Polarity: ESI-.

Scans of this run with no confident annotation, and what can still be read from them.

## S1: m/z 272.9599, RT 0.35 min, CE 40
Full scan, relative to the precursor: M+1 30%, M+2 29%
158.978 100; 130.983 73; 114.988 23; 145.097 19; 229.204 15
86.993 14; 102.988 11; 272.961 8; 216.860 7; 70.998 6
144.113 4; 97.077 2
Likely inorganic or metal-containing ion. (p = 0.80)

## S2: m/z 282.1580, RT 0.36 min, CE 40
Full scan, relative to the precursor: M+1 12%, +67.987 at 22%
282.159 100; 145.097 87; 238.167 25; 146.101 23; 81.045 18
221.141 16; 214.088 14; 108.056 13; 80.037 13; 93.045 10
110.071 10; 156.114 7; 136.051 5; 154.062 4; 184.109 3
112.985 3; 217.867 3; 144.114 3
Neutral losses: CO2 to 238.167. Fragments with one fitting formula: 93.045 C5H5N2-, 81.045 C4H5N2-.

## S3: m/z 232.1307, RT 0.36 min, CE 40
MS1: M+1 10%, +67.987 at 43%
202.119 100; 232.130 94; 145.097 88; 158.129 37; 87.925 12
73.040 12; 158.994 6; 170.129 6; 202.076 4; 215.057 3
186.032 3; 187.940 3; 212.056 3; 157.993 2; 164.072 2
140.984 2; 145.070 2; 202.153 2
[M-H]- of C9H19N3O4; a weak lead is Seryl-lysine, NCCCCC(NC(=O)C(N)CO)C(=O)O or something close to it. Likely class: Carboxylic acids and derivatives. (p = 0.67).
Peaks:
232.130: C9H18N3O4- (precursor)
202.119: C8H16N3O3- (CH2O lost)
170.129: C8H16N3O- (CH2O3 lost)
158.129: C7H16N3O- (C2H2O3 lost)
145.097: C6H13N2O2- (C3H5NO2 lost)
73.040: C2H5N2O-
Possible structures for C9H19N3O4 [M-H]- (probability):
Seryl-lysine, NCCCCC(NC(=O)C(N)CO)C(=O)O: 67%
something else: 33%

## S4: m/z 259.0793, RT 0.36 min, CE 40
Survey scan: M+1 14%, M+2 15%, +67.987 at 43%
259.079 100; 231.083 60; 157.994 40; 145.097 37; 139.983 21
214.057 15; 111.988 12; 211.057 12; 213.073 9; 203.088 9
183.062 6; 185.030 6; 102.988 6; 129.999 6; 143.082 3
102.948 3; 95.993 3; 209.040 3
Neutral losses: CO to 231.083, CH3NO to 214.057, CH2O2 to 213.073.

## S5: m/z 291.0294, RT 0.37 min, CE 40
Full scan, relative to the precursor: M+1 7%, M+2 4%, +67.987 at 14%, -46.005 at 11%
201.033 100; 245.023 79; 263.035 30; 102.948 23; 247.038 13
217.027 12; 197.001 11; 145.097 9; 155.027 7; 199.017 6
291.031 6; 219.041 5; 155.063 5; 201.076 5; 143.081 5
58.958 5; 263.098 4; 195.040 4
Ranked ion formulas (unconfirmed): C9H13N2O5P2- 0.23. Neutral losses: CO2 to 247.038, CH2O2 to 245.023, C2H2O3 to 217.027.

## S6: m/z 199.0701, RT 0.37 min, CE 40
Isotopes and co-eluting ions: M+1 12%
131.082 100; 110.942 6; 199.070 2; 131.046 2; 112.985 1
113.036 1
Tentatively Ornithine, NCCCC(N)C(=O)O (C5H12N2O2, [M-H+HCOONa]-). This ion alone may not settle the call. (p = 0.55).
Peaks:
199.070: C6H12N2NaO4- (precursor)
131.082: C5H11N2O2- (CHNaO2 lost)

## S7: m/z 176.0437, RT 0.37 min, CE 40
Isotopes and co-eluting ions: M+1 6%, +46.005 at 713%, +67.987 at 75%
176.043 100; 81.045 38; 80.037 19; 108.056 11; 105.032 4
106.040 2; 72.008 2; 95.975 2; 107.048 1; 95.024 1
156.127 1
Likely histidine, NC(Cc1c[nH]cn1)C(=O)O (C6H9N3O2, [M+Na-2H]-). This ion alone may not settle the call. (p = 0.83).
Peaks:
176.043: C6H7N3NaO2- (precursor)
108.056: C5H6N3- from *C(N)Cc1c[nH]cn1
106.040: C5H4N3- (CH3NaO2 lost)
105.032: C5H6NaO- (CHN3O lost)
81.045: C4H5N2- from *Cc1c[nH]cn1
72.008: C2H2NO2-

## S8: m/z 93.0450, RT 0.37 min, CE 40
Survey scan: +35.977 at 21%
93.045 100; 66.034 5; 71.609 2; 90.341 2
Best ion formula, uncertain: C5H5N2-. Possibly formed in the source. (p = 0.82).
Peaks:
93.045: C5H5N2- (precursor)
66.034: C4H4N- (HCN lost)

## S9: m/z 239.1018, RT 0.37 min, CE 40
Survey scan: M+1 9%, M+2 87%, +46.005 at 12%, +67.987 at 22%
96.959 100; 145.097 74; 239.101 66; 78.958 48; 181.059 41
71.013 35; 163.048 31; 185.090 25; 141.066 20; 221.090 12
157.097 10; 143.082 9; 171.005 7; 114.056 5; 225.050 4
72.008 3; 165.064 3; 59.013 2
Likely formula C9H18N2O4 ([M+Na-2H]-, ion C9H16N2NaO4-). This ion alone may not settle the call. (p = 0.80).
Peaks:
239.101: C9H16N2NaO4- (precursor)
221.090: C9H14N2NaO3- (H2O lost)
163.048: C6H8N2NaO2- (C3H8O2 lost)
157.097: C7H13N2O2- (C2H3NaO2 lost)
145.097: C6H13N2O2- (C3H3NaO2 lost)
143.082: C6H11N2O2- (C3H5NaO2 lost)
141.066: C6H9N2O2- (C3H7NaO2 lost)
114.056: C5H8NO2-
71.013: C3H3O2-

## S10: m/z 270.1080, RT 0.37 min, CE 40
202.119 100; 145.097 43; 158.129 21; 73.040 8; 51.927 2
Ranked ion formulas (unconfirmed): C11H16N3O5- 0.42. Fragments with one fitting formula: 73.040 C2H5N2O-. The spectrum may be mixed.

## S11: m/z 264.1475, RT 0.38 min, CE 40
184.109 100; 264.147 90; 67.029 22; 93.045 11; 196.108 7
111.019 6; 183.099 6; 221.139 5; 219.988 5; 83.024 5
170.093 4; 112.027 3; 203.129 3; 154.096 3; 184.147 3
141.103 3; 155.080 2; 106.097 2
Best ion formula, uncertain: C12H18N5O2-. This ion alone may not settle the call. (p = 0.70) The spectrum may be mixed.
Peaks:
264.147: C12H18N5O2- (precursor)
196.108: C9H14N3O2- (C3H4N2 lost)
184.109: C8H14N3O2- (C4H4N2 lost)
111.019: C4H3N2O2-
93.045: C5H5N2-
83.024: C3H3N2O-
67.029: C3H3N2-

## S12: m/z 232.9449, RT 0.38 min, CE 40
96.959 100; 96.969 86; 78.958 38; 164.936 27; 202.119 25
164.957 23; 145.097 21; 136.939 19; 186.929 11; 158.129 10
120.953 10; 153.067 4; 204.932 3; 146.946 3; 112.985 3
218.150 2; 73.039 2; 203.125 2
Likely inorganic or metal-containing ion. (p = 0.65) The spectrum may be mixed.

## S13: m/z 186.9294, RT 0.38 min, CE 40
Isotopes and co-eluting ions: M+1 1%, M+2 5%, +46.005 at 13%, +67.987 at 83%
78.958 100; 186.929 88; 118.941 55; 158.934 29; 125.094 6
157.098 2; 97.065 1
Likely inorganic or metal-containing ion. (p = 0.80)

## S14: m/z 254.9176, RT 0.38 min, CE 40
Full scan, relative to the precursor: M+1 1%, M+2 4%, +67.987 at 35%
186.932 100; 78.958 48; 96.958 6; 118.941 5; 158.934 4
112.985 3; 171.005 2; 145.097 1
Likely inorganic or metal-containing ion. (p = 0.80)

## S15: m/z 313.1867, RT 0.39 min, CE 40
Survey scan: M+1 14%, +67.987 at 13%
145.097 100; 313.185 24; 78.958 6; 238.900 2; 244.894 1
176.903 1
Ranked ion formulas (unconfirmed): C14H25N4O4- 0.12.

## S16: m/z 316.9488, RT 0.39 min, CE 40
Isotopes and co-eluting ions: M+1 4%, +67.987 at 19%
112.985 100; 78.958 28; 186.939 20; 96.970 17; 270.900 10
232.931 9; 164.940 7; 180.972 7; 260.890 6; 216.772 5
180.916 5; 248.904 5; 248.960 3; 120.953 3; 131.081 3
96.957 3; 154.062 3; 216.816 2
Likely inorganic or metal-containing ion. (p = 0.80)

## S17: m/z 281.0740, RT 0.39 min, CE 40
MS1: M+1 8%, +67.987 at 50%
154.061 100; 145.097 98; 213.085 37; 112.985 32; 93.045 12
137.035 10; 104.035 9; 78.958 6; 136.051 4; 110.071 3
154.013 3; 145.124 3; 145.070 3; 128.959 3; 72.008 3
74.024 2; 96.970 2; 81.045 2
Fragments with one fitting formula: 104.035 C3H6NO3-, 93.045 C5H5N2-.

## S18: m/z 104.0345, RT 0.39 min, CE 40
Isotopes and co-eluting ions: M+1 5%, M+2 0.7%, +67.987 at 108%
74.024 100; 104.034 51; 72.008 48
Likely formula C3H7NO3 ([M-H]-, ion C3H6NO3-). A better scan would help confirm this. (p = 0.84).
Peaks:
104.034: C3H6NO3- (precursor)
74.024: C2H4NO2- (CH2O lost)
72.008: C2H2NO2- (CH4O lost)
Possible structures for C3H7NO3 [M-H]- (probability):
SERINE, NC(CO)C(=O)O: 27%
2,3-dihydroxypropanamide, NC(=O)C(O)CO: 11%
something else: 62%

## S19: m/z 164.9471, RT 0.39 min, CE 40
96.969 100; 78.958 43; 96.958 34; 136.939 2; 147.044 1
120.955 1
Likely inorganic or metal-containing ion. (p = 0.80) The spectrum may be mixed.

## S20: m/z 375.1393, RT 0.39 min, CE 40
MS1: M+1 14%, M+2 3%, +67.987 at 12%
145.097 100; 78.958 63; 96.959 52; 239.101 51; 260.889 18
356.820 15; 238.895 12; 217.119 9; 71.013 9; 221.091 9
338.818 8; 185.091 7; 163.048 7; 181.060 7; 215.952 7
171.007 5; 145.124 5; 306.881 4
Best ion formula, uncertain: C13H24N2NaO9-. This ion alone may not settle the call. Some main peaks are unassigned, so the spectrum may be mixed.

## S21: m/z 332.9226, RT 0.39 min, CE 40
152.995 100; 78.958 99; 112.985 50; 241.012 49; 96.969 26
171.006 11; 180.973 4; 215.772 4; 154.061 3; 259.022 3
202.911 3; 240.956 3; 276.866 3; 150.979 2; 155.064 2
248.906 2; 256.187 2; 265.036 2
Likely inorganic or metal-containing ion. (p = 0.80) The spectrum may be mixed.

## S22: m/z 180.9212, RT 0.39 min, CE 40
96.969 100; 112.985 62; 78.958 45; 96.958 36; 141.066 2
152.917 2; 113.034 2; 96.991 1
Likely inorganic or metal-containing ion. (p = 0.65) The spectrum may be mixed.

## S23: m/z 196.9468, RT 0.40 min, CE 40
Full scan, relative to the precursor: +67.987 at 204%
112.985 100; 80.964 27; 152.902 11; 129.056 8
Likely inorganic or metal-containing ion. (p = 0.65)

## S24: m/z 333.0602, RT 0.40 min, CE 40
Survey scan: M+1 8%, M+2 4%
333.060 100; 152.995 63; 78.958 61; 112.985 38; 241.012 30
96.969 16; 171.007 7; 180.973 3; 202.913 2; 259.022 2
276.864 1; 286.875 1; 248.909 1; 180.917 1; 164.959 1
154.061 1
Neutral losses: C6H10O5 to 171.007, C6H12O6 to 152.995.

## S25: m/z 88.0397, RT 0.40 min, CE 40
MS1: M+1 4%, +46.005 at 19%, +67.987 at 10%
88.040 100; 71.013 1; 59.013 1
Best ion formula, uncertain: C3H6NO2-. Possibly formed in the source. (p = 0.88).
Peaks:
88.040: C3H6NO2- (precursor)
71.013: C3H3O2- (NH3 lost)
59.013: C2H3O2- (CH3N lost)
